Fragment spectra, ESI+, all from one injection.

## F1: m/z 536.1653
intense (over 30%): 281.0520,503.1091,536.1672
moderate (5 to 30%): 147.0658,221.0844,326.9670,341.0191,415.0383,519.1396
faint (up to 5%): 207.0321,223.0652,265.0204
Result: Likely siloxane background ion. Estimated probability 0.95. Elutes at 413 s.

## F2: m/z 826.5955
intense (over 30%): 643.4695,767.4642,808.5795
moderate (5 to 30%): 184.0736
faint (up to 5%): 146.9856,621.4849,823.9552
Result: Tentative composition C46H85NO9P+. This scan alone may not settle the call. Elutes at 331 s.

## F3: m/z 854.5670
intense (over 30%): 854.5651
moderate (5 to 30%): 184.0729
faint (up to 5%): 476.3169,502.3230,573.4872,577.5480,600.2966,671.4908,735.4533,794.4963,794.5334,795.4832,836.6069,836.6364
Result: Tentative composition C48H82NNaO8P+. Another ion of the same compound would help confirm this. Estimated probability 0.83. Elutes at 346 s.

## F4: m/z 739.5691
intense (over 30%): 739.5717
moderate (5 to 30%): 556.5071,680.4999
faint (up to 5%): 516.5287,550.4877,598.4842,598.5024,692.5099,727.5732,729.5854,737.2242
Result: Likely formula C40H81N2O6P ([M+Na]+, ion C40H81N2NaO6P+). Likely class: Sphingolipids. Estimated probability 0.88. Elutes at 363 s.
Assigned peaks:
680.4999: C37H72NNaO6P+ (loss of C3H9N)
739.5717: C40H81N2NaO6P+ precursor

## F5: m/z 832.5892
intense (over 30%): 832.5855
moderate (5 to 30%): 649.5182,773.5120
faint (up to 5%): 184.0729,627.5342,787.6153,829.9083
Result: Likely formula C46H84NO8P ([M+Na]+, ion C46H84NNaO8P+). Likely class: Glycerophospholipids. Estimated probability 0.80. Elutes at 415 s.
Assigned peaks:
773.5120: C43H75NaO8P+ (loss of C3H9N)
832.5855: C46H84NNaO8P+ precursor

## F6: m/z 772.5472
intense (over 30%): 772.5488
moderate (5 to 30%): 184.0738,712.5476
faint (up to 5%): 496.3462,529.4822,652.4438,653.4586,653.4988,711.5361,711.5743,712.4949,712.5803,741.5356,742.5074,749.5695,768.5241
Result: Tentative composition C42H79NO9P+. This scan alone may not settle the call. Elutes at 333 s.

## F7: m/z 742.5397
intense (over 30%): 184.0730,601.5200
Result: Tentative composition C41H77NO8P+. Likely class: Glycerophospholipids. Estimated probability 0.80. Elutes at 393 s.
Assigned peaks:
184.0730: C5H15NO4P+
601.5200: C39H69O4+ (loss of C2H8NO4P)

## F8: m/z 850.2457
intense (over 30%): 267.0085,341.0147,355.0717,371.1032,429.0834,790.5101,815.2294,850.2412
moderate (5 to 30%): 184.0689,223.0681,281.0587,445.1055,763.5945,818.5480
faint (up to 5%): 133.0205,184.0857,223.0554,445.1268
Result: Likely siloxane background ion. Estimated probability 0.95. Elutes at 375 s.

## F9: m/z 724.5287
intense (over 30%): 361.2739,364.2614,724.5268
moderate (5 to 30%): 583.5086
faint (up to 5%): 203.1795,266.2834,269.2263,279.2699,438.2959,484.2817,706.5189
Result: A weak lead: PE O-36:5, C41H74NO7P, [M+H]+. Estimated probability 0.59. Elutes at 401 s.
Assigned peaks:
203.1795: C15H23+
266.2834: C18H36N+
361.2739: C23H37O3+
364.2614: C18H39NO4P+
484.2817: C25H43NO6P+
583.5086: C39H67O3+ (loss of C2H8NO4P)
706.5189: C41H73NO6P+ (loss of H2O)
724.5268: C41H75NO7P+ precursor

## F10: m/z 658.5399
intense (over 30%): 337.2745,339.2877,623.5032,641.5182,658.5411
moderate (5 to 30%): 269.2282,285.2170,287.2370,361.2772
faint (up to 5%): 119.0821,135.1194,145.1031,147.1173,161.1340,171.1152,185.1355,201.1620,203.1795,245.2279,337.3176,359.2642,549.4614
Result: Tentative composition C41H72NO5+. Elutes at 436 s.
Assigned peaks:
203.1795: C15H23+
287.2370: C20H31O+
337.2745: C21H37O3+
339.2877: C21H39O3+
361.2772: C26H35N+•
623.5032: C41H67O4+ (loss of H2O + NH3)
658.5411: C41H72NO5+ precursor

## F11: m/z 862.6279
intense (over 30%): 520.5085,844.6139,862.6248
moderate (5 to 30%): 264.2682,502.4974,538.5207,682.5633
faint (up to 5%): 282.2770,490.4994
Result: A weak lead: Hex2Cer 34:1;O2, C46H87NO13, [M+H]+. Estimated probability 0.67. Elutes at 349 s.
Assigned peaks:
264.2682: C18H34N+
502.4974: C34H64NO+
520.5085: C34H66NO2+
538.5207: C34H68NO3+
682.5633: C40H76NO7+ (loss of C6H12O6)
844.6139: C46H86NO12+ (loss of H2O)
862.6248: C46H88NO13+ precursor

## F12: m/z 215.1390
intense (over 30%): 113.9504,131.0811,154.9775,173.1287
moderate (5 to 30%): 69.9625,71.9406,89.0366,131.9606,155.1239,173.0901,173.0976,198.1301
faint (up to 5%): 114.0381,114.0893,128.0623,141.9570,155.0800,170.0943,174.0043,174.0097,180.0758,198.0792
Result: Tentative composition C10H19N2O3+. Another ion of the same compound would help confirm this. Much of the strong signal is not assigned to this ion. Elutes at 337 s.

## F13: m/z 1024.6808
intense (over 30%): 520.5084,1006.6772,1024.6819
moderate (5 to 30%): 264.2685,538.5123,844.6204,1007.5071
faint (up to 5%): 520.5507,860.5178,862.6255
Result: Composition C52H98NO18+; not identified further. This scan alone may not settle the call. Elutes at 341 s.

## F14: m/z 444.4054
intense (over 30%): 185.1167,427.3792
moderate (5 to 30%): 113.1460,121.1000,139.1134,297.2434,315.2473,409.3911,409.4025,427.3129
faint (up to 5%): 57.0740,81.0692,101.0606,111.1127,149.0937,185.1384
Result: Tentative composition C26H54NO4+. Another ion of the same compound would help confirm this. Estimated probability 0.87. Elutes at 332 s.
Assigned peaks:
185.1167: C10H17O3+
427.3792: C26H51O4+ (loss of NH3)

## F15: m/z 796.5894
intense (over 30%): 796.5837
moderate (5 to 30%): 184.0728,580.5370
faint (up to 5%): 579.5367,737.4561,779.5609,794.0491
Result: Tentative composition C45H83NO8P+. Estimated probability 0.65. Elutes at 381 s.
Assigned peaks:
184.0728: C5H15NO4P+
779.5609: C45H80O8P+ (loss of NH3)
796.5837: C45H83NO8P+ precursor

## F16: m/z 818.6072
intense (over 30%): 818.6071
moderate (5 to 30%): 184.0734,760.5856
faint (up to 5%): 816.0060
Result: Tentative composition C48H85NO7P+. This scan alone may not settle the call. Elutes at 403 s.

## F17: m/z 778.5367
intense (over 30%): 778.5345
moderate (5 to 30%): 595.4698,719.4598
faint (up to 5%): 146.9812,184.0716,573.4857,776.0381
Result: Tentative composition C42H78NNaO8P+. Estimated probability 0.51. Elutes at 348 s.
Assigned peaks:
146.9812: C2H5NaO4P+
719.4598: C39H69NaO8P+ (loss of C3H9N)
778.5345: C42H78NNaO8P+ precursor

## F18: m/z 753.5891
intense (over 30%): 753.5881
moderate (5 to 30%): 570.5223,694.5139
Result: Likely the lipid SM 36:1;O2 (C41H83N2O6P, [M+Na]+). Estimated probability 0.80. Elutes at 391 s.
Assigned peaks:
694.5139: C38H74NNaO6P+ (loss of C3H9N)
753.5881: C41H83N2NaO6P+ precursor

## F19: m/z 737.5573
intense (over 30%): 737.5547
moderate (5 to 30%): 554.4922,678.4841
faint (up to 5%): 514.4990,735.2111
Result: Likely formula C40H79N2O6P ([M+Na]+, ion C40H79N2NaO6P+). Estimated probability 0.99. Elutes at 343 s.
Assigned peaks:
678.4841: C37H70NNaO6P+ (loss of C3H9N)
737.5547: C40H79N2NaO6P+ precursor

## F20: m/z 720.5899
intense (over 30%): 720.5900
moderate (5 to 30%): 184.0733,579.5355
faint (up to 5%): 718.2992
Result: Likely formula C40H82NO7P ([M+H]+, ion C40H83NO7P+). Likely class: Glycerophospholipids. Estimated probability 0.82. Elutes at 427 s.
Assigned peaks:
184.0733: C5H15NO4P+
579.5355: C37H71O4+ (loss of C3H12NO3P)
720.5900: C40H83NO7P+ precursor

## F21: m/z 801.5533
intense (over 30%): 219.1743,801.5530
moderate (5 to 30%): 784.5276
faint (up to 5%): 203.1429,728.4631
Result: [M+NH4]+ of C48H69N3O6; best candidate, uncertain: Irganox 3114, CC(C)(C)c1cc(Cn2c(=O)n(Cc3cc(C(C)(C)C)c(O)c(C(C)(C)C)c3)c(=O)n(Cc3cc(C(C)(C)C)c(O)c(C(C)(C)C)c3)c2=O)cc(C(C)(C)C)c1O. Likely class: Benzene and substituted derivatives. Estimated probability 0.65. Elutes at 336 s.
Assigned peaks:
219.1743: C15H23O+
784.5276: C48H70N3O6+ (loss of NH3)
801.5530: C48H73N4O6+ precursor
Chance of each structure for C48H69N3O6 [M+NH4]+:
Irganox 3114, CC(C)(C)c1cc(Cn2c(=O)n(Cc3cc(C(C)(C)C)c(O)c(C(C)(C)C)c3)c(=O)n(Cc3cc(C(C)(C)C)c(O)c(C(C)(C)C)c3)c2=O)cc(C(C)(C)C)c1O: 65%
none of these: 35%

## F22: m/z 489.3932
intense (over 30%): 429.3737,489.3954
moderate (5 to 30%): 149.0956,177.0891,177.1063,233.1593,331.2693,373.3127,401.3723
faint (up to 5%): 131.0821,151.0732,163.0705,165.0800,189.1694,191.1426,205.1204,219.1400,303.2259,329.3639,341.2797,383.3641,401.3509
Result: Tentative composition C31H53O4+. Likely class: Prenol lipids. This scan alone may not settle the call. Estimated probability 0.89. Elutes at 344 s.
Assigned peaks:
149.0956: C10H13O+
429.3737: C29H49O2+ (loss of C2H4O2)
489.3954: C31H53O4+ precursor

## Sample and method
Source: Homo sapiens
Sample metadata: material: plasma
Study: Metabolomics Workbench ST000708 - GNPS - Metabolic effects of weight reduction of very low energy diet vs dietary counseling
